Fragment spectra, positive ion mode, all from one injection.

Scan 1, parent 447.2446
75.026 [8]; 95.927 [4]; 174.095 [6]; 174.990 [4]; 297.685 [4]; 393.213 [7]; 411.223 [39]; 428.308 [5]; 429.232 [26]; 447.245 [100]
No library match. Ranked ion formulas (unconfirmed): C18H39O12+ (48% of fragment height). The first would be C18H38O12 as [M+H]+. Under C18H39O12+: assigned ions: 429.232 C18H37O11+, 411.223 C18H35O10+, 393.213 C18H33O9+. Precursor loses 2 H2O to 411.223, 3 H2O to 393.213. RT 312 s.

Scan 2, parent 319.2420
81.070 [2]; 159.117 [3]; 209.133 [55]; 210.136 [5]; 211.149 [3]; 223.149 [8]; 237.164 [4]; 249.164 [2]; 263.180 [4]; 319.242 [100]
Tentative composition C24H31+. RT 303 s.
Peaks: m/z 159.117 C12H15+; m/z 209.133 C16H17+; m/z 211.149 C16H19+; m/z 223.149 C17H19+ (C7H12 lost); m/z 237.164 C18H21+ (C6H10 lost); m/z 249.164 C19H21+ (C5H10 lost); m/z 263.180 C20H23+ (C4H8 lost); m/z 319.242 precursor

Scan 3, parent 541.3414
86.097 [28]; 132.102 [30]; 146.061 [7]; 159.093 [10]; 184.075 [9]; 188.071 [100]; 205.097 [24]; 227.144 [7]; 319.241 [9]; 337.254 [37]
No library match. Formula: undetermined. Small ions: 132.102 C6H14NO2+, 86.097 C5H12N+. RT 312 s.

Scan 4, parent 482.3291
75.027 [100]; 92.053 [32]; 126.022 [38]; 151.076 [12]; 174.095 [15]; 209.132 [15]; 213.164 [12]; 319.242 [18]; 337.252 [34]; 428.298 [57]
Tentatively CSCCNC(=O)CCC(C)C1CCC2C3C(O)CC4CC(O)CCC4(C)C3CC(O)C12C or a related isomer (C27H47NO4S, [M+H]+). Likely class: Steroids and steroid derivatives. RT 304 s.
Ranked candidates for C27H47NO4S [M+H]+: CSCCNC(=O)CCC(C)C1CCC2C3C(O)CC4CC(O)CCC4(C)C3CC(O)C12C 40%; CSCCNC(=O)CCC(C)C1CCC2C3C(O)C(O)C4CC(O)CCC4(C)C3CCC12C 13%; none of these 47%
Peaks: m/z 75.027 C3H7S+; m/z 92.053 C3H10NS+; m/z 126.022 C2H8NO3S+; m/z 151.076 C9H11O2+; m/z 174.095 C8H16NOS+; m/z 209.132 C16H17+; m/z 213.164 C16H21+; m/z 319.242 C24H31+; m/z 337.252 C24H33O+; m/z 428.298 C27H42NOS+ (3 H2O lost)

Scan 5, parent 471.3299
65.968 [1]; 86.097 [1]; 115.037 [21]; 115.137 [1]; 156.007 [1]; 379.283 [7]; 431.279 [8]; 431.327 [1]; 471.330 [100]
Likely formula C24H48O7 ([M+Na]+, ion C24H48NaO7+). This scan alone may not settle the call. RT 317 s.
Peaks: m/z 115.037 C3H8NaO3+; m/z 471.330 precursor

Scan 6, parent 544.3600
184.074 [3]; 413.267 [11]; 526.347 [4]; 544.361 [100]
[M+Na]+ of C30H51NO6; probably Ile-CA, CCC(C)C(NC(=O)CCC(C)C1CCC2C3C(O)CC4CC(O)CCC4(C)C3CC(O)C12C)C(=O)O or a near isomer. Likely class: Steroids and steroid derivatives. RT 310 s.
Ranked candidates for C30H51NO6 [M+Na]+: Leucocholic acid, CC(C)CC(NC(=O)CCC(C)C1CCC2C3C(O)CC4CC(O)CCC4(C)C3CC(O)C12C)C(=O)O 11%; CC(CCC(=O)NCCCCCC(=O)O)C1CCC2C3C(O)CC4CC(O)CCC4(C)C3CC(O)C12C 8%; CCC(C)C(NC(=O)CCC(C)C1CCC2C3CC(O)C4CC(O)CCC4(C)C3CC(O)C12C)C(=O)O 3%; Ile-CA, CCC(C)C(NC(=O)CCC(C)C1CCC2C3C(O)CC4CC(O)CCC4(C)C3CC(O)C12C)C(=O)O 3%; none of these 75%
Peaks: m/z 184.074 C10H11NNaO+; m/z 413.267 C24H38NaO4+; m/z 544.361 precursor

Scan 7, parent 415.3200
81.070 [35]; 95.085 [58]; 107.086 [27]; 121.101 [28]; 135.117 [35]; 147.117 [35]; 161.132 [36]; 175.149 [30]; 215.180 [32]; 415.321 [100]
Ion formula C27H43O3+; adduct and structure open. This scan alone may not settle the call. RT 308 s.
Peaks: m/z 81.070 C6H9+; m/z 95.085 C7H11+; m/z 107.086 C8H11+; m/z 121.101 C9H13+; m/z 135.117 C10H15+; m/z 147.117 C11H15+; m/z 161.132 C12H17+; m/z 175.149 C13H19+; m/z 215.180 C16H23+; m/z 415.321 precursor

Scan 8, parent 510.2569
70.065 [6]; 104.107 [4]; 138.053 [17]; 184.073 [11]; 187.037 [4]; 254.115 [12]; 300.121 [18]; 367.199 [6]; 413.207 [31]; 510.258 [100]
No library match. Ranked ion formulas (unconfirmed): C21H41N3O9P+ (91% of fragment height). Small ions: 104.107 C5H14NO+, 70.065 C4H8N+. RT 308 s.

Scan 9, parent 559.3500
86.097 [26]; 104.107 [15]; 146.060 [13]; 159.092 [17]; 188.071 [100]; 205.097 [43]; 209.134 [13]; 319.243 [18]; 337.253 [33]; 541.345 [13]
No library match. Formula: undetermined. Small ions: 159.092 C10H11N2+, 104.107 C5H14NO+, 86.097 C5H12N+. RT 311 s.

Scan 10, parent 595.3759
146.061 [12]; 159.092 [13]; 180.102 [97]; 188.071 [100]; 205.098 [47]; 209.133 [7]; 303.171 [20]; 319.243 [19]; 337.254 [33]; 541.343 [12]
[M+H]+ of C35H50N2O6; probably Trp-CA, CC(CCC(=O)NC(Cc1c[nH]c2ccccc12)C(=O)O)C1CCC2C3C(O)CC4CC(O)CCC4(C)C3CC(O)C12C or a near isomer. Likely class: Steroids and steroid derivatives. RT 311 s.
Ranked candidates for C35H50N2O6 [M+H]+: Trp-CA, CC(CCC(=O)NC(Cc1c[nH]c2ccccc12)C(=O)O)C1CCC2C3C(O)CC4CC(O)CCC4(C)C3CC(O)C12C 21%; none of these 79%
Peaks: m/z 146.061 C9H8NO+; m/z 159.092 C10H11N2+; m/z 180.102 C10H14NO2+; m/z 188.071 C11H10NO2+; m/z 205.098 C11H13N2O2+; m/z 209.133 C16H17+; m/z 303.171 C17H23N2O3+; m/z 319.243 C24H31+; m/z 337.254 C24H33O+; m/z 541.343 C35H45N2O3+ (3 H2O lost)

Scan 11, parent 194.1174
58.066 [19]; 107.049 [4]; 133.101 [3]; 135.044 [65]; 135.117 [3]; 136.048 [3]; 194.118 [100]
[M]+ of C11H16NO2; best candidate, uncertain: (4-carboxyphenyl)methyl-trimethylazanium, C[N+](C)(C)Cc1ccc(C(=O)O)cc1. RT 308 s.
Ranked candidates for C11H16NO2 [M]+: (4-carboxyphenyl)methyl-trimethylazanium, C[N+](C)(C)Cc1ccc(C(=O)O)cc1 57%; (3-carboxyphenyl)methyl-trimethylazanium, C[N+](C)(C)Cc1cccc(C(=O)O)c1 6%; none of these 37%
Peaks: m/z 58.066 C3H8N+; m/z 107.049 C7H7O+ (C4H9NO lost); m/z 133.101 C10H13+ (CH3NO2 lost); m/z 135.044 C8H7O2+ (C3H9N lost); m/z 135.117 C10H15+ (CHNO2 lost); m/z 194.118 precursor

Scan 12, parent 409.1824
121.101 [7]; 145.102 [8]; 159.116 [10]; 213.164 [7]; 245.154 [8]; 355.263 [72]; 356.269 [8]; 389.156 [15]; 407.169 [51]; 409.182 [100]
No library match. Formula: undetermined. Small ions: 159.116 C12H15+, 145.102 C11H13+, 121.101 C9H13+. RT 304 s.

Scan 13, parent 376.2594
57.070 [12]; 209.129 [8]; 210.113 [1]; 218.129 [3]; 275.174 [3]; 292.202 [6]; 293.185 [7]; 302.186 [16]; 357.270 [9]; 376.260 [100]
[M+H]+ of C21H33N3O3, probably CC(C)(C)C(=O)Nc1cc(NC(=O)C(C)(C)C)cc(NC(=O)C(C)(C)C)c1. Likely class: Benzene and substituted derivatives. RT 313 s.
Ranked candidates for C21H33N3O3 [M+H]+: CC(C)(C)C(=O)Nc1cc(NC(=O)C(C)(C)C)cc(NC(=O)C(C)(C)C)c1 73%; none of these 27%
Peaks: m/z 57.070 C4H9+ from *C(C)(C)C; m/z 209.129 C11H17N2O2+; m/z 210.113 C11H16NO3+; m/z 218.129 C12H16N3O+; m/z 292.202 C16H26N3O2+ from *Nc1cc(NC(=O)C(C)(C)C)cc(NC(=O)C(C)(C)C)c1; m/z 302.186 C17H24N3O2+ (C4H10O lost); m/z 376.260 precursor

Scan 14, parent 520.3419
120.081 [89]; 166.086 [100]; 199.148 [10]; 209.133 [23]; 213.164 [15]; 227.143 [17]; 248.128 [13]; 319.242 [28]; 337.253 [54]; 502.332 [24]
[M+H-2H2O]+ of C33H49NO6, probably Phe-CA, CC(CCC(=O)NC(Cc1ccccc1)C(=O)O)C1CCC2C3C(O)CC4CC(O)CCC4(C)C3CC(O)C12C. Likely class: Steroids and steroid derivatives. RT 314 s.
Ranked candidates for C33H49NO6 [M+H-2H2O]+: Phe-CA, CC(CCC(=O)NC(Cc1ccccc1)C(=O)O)C1CCC2C3C(O)CC4CC(O)CCC4(C)C3CC(O)C12C 86%; none of these 14%
Peaks: m/z 120.081 C8H10N+ phenylalanine immonium; m/z 166.086 C9H12NO2+ from *NC(Cc1ccccc1)C(=O)O; m/z 199.148 C15H19+; m/z 209.133 C16H17+; m/z 213.164 C16H21+; m/z 227.143 C16H19O+; m/z 248.128 C14H18NO3+ from *C(C)CCC(=O)NC(Cc1ccccc1)C(=O)O; m/z 319.242 C24H31+; m/z 337.253 C24H33O+; m/z 502.332 C33H44NO3+ (H2O lost)

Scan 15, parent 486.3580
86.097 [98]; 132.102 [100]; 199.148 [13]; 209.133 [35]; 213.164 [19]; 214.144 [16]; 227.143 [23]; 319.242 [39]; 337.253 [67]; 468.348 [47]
[M+H-2H2O]+ of C30H51NO6; probably Leucocholic acid, CC(C)CC(NC(=O)CCC(C)C1CCC2C3C(O)CC4CC(O)CCC4(C)C3CC(O)C12C)C(=O)O or a near isomer. Likely class: Steroids and steroid derivatives. RT 310 s.
Ranked candidates for C30H51NO6 [M+H-2H2O]+: Leucocholic acid, CC(C)CC(NC(=O)CCC(C)C1CCC2C3C(O)CC4CC(O)CCC4(C)C3CC(O)C12C)C(=O)O 47%; Ile-CA, CCC(C)C(NC(=O)CCC(C)C1CCC2C3C(O)CC4CC(O)CCC4(C)C3CC(O)C12C)C(=O)O 21%; none of these 32%
Peaks: m/z 86.097 C5H12N+; m/z 132.102 C6H14NO2+; m/z 199.148 C15H19+; m/z 209.133 C16H17+; m/z 213.164 C16H21+; m/z 214.144 C11H20NO3+; m/z 227.143 C16H19O+; m/z 337.253 C24H33O+; m/z 468.348 C30H46NO3+ (H2O lost)

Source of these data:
Sample origin: Mus musculus
Acquired on: Q Exactive
Material: jejunum
Method: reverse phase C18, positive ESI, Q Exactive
Extract: methanol-water (1:1)
Title: ABX 3D Mouse Plates 1-16
